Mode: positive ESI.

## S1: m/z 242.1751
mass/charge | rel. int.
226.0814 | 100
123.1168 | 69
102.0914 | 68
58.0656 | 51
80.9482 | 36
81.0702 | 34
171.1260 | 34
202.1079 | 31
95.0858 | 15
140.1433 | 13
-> Best ion formula, uncertain: C13H24NO3+. Confidence 0.83. RT 213 s.
Annotated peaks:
58.0656 C3H8N+
81.0702 C6H9+
95.0858 C7H11+
102.0914 C5H12NO+
123.1168 C9H15+
140.1433 C9H18N+
Chance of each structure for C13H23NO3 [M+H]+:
(2,2,6,6-tetramethylpiperidin-4-yl) 3-oxobutanoate, CC(=O)CC(=O)OC1CC(C)(C)NC(C)(C)C1, p=0.06
C=C(C)C(=O)OOC1CC(C)(C)NC(C)(C)C1, p=0.05
something else, p=0.89

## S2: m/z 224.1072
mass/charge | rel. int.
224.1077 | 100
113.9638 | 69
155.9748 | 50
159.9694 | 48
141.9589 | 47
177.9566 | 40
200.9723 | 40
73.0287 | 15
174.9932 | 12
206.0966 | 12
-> Best ion formula, uncertain: C15H14NO+. This ion alone may not settle the call. Much of the strong signal is not assigned to this ion. RT 224 s.

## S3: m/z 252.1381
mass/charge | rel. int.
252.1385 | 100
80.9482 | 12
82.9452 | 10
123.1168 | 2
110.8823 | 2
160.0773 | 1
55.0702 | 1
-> Best ion formula, uncertain: C17H18NO+. A better scan would help confirm this. RT 228 s.

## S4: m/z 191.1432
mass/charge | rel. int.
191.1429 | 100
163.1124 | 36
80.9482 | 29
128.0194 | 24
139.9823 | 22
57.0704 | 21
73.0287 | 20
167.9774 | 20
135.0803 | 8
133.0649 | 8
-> Composition C13H19O+; not identified further. A better scan would help confirm this. RT 229 s.

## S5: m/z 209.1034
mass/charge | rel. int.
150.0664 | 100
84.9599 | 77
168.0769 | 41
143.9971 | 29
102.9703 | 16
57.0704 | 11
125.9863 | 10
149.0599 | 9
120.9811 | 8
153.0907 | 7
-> Best ion formula, uncertain: C9H13N4O2+. This ion alone may not settle the call. Confidence 0.69. RT 238 s.
Annotated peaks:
57.0704 C4H9+
150.0664 C7H8N3O+ (C2H5NO lost)
168.0769 C7H10N3O2+ (C2H3N lost)

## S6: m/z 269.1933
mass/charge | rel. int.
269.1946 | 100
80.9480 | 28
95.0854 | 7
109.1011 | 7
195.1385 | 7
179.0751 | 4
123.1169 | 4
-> Fragments with one fitting formula: 123.1169 C9H15+, 109.1011 C8H13+, 95.0854 C7H11+. No confident formula. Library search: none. RT 242 s.

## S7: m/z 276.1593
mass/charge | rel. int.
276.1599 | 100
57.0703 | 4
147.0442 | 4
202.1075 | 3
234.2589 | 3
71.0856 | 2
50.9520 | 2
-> Best ion formula, uncertain: C16H22NO3+. Confidence 0.60. RT 254 s.
Annotated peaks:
57.0703 C4H9+
71.0856 C5H11+
147.0442 C9H7O2+
276.1599 precursor

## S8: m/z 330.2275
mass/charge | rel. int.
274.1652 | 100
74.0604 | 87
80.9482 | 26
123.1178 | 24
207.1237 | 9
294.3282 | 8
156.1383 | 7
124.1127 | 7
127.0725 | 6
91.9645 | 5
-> Ion C17H32NO5+, likely [M+H]+ of C17H31NO5; structure open. Confidence 0.84. RT 256 s.
Annotated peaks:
74.0604 C3H8NO+
123.1178 C9H15+
124.1127 C8H14N+
156.1383 C9H18NO+
207.1237 C9H19O5+
274.1652 C13H24NO5+ (C4H8 lost)
Chance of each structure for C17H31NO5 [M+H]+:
CC(=O)CC(=O)OC1CC(C)(C)N(OCC(C)(C)O)C(C)(C)C1, p=0.16
CC(C)(C)OC(=O)CCC(=O)OC1CC(C)(C)N(O)C(C)(C)C1 (in silico), p=0.15
something else, p=0.69

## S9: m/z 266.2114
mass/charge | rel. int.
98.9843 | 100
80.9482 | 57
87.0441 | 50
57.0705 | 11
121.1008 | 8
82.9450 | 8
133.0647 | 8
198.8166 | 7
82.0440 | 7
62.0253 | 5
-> Best ion formula, uncertain: C16H28NO2+. This ion alone may not settle the call. Much of the strong signal is not assigned to this ion. RT 257 s.

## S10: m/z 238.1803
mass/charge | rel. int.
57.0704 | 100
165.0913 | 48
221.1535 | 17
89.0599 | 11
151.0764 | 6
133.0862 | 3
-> [M+NH4]+ of C14H20O2; best candidate, uncertain: 2,6-Di-tert-butyl-1,4-benzoquinone, CC(C)(C)C1=CC(=O)C=C(C(C)(C)C)C1=O. Confidence 0.61. RT 257 s.
Annotated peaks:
57.0704 C4H9+
151.0764 C9H11O2+ (C5H13N lost)
165.0913 C10H13O2+ (C4H11N lost)
221.1535 C14H21O2+ (NH3 lost)
Chance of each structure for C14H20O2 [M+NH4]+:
2,6-Di-tert-butyl-1,4-benzoquinone, CC(C)(C)C1=CC(=O)C=C(C(C)(C)C)C1=O, p=0.61
CC(C)(C)C1=CC(=O)C(C(C)(C)C)=CC1=O, p=0.12
something else, p=0.27

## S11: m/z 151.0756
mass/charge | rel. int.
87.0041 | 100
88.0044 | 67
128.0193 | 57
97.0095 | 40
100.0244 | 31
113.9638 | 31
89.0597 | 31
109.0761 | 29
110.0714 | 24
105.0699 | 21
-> Ion C9H11O2+, likely [M+H]+ of C9H10O2; structure open. Much of the strong signal is not assigned to this ion. RT 257 s.

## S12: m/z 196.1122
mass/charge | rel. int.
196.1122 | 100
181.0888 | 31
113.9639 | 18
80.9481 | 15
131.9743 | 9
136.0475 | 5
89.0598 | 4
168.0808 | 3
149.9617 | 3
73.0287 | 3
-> Ion C14H14N+, likely [M+H]+ of C14H13N; structure open. RT 258 s.

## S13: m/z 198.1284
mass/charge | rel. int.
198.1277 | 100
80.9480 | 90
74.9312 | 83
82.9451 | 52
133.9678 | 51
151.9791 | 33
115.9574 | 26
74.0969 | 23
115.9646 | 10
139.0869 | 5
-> Best ion formula, uncertain: C14H16N+. Possibly formed in the source. Much of the strong signal is not assigned to this ion. RT 267 s.

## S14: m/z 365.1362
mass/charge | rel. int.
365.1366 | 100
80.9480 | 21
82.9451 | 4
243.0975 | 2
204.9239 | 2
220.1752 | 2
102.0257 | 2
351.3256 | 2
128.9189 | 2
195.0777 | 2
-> Best ion formula, uncertain: C20H22NaO5+. A better scan would help confirm this. RT 272 s.

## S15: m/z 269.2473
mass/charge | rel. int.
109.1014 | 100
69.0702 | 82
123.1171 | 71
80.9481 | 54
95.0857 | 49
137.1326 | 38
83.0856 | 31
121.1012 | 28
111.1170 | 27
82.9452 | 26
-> Ion C17H33O2+, likely [M+H]+ of C17H32O2; structure open. Confidence 0.85. RT 275 s.
Annotated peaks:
69.0702 C5H9+
83.0856 C6H11+
95.0857 C7H11+
109.1014 C8H13+
111.1170 C8H15+
121.1012 C9H13+
123.1171 C9H15+
137.1326 C10H17+
Chance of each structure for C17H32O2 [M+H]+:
CC(O)CC1C(C)(O)CCC2C(C)(C)CCCC21C, p=0.16
something else, p=0.84

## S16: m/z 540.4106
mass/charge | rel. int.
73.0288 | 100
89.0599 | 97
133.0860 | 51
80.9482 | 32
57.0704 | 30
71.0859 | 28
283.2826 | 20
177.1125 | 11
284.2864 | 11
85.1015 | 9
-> Ion C27H58NO9+, likely [M+NH4]+ of C27H54O9; structure open. Class: Carboxylic acids and derivatives. Confidence 0.83. RT 316 s.
Annotated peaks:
57.0704 C4H9+
71.0859 C5H11+
73.0288 C3H5O2+
85.1015 C6H13+
89.0599 C4H9O2+
133.0860 C6H13O3+
177.1125 C8H17O4+

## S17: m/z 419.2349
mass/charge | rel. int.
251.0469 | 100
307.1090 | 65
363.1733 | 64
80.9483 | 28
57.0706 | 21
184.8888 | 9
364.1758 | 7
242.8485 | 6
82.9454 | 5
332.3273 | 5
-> Tentatively CC(C)(C)c1ccc(OP(=O)(O)Oc2ccccc2C(C)(C)C)c(C(C)(C)C)c1 or a related isomer (C24H35O4P, [M+H]+). Class: Organic phosphoric acids and derivatives. Confidence 0.50. RT 331 s.
Annotated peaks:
57.0706 C4H9+
251.0469 C12H12O4P+
307.1090 C16H20O4P+
363.1733 C20H28O4P+ (C4H8 lost)
Chance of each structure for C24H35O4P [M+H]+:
CC(C)(C)c1ccc(OP(=O)(O)Oc2ccccc2C(C)(C)C)c(C(C)(C)C)c1, p=0.22
CC(C)(C)c1ccc(OP(=O)(O)Oc2ccc(C(C)(C)C)cc2C(C)(C)C)cc1 (in silico), p=0.05
something else, p=0.73

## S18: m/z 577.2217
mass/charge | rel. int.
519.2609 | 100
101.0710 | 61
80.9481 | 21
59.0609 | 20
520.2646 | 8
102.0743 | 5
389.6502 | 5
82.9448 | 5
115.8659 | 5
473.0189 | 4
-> Fragments with one fitting formula: 101.0710 C4H9N2O+, 59.0609 C2H7N2+. No confident formula. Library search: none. RT 333 s.

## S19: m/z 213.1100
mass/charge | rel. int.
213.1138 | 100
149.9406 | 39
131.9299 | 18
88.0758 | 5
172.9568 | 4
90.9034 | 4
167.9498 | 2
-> Likely inorganic or metal-containing ion. Confidence 0.80. RT 342 s.

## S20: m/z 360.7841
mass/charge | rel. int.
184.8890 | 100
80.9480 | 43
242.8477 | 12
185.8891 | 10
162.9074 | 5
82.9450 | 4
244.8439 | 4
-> Likely inorganic or metal-containing ion. Confidence 0.80. RT 345 s.

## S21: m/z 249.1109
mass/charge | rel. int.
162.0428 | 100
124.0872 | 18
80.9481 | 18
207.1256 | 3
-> No confident formula. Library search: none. RT 366 s.

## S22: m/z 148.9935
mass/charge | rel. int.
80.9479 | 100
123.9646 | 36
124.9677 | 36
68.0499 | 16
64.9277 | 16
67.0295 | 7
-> Likely inorganic or metal-containing ion. Confidence 0.65. RT 378 s.

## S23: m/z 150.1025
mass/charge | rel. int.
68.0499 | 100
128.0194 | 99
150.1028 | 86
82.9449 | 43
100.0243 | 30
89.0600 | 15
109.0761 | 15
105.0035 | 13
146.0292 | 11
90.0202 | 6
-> Composition C8H12N3+; not identified further. A better scan would help confirm this. RT 388 s.

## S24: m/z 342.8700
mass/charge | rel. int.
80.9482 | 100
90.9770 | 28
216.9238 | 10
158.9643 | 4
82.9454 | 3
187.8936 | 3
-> Likely inorganic or metal-containing ion. Confidence 0.80. RT 420 s.

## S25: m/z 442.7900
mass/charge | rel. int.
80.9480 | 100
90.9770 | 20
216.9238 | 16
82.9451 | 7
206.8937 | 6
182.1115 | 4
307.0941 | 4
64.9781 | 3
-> Likely inorganic or metal-containing ion. Confidence 0.80. RT 448 s.

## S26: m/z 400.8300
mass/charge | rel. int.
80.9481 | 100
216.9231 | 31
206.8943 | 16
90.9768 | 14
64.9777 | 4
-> Likely inorganic or metal-containing ion. Confidence 0.80. RT 449 s.

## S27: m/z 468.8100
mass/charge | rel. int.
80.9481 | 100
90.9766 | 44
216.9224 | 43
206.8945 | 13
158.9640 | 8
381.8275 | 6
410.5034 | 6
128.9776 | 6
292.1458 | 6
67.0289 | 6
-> Likely inorganic or metal-containing ion. Confidence 0.80. RT 464 s.

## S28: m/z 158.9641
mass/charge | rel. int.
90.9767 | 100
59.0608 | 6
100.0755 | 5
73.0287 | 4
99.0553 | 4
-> Likely inorganic or metal-containing ion. Confidence 0.80. RT 477 s.

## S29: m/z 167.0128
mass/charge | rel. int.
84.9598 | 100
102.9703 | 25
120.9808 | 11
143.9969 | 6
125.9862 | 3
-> Reads as calcium adduct ion (CaC5H7N2O2+). Confidence 0.89. RT 509 s.

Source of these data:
Source given for the study: environmental samples
Mass spectrometer: Q Exactive
Preparation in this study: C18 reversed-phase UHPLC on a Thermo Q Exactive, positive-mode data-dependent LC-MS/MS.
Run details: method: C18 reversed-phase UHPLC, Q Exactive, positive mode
Title: EMP 500 Metabolomics
Keywords: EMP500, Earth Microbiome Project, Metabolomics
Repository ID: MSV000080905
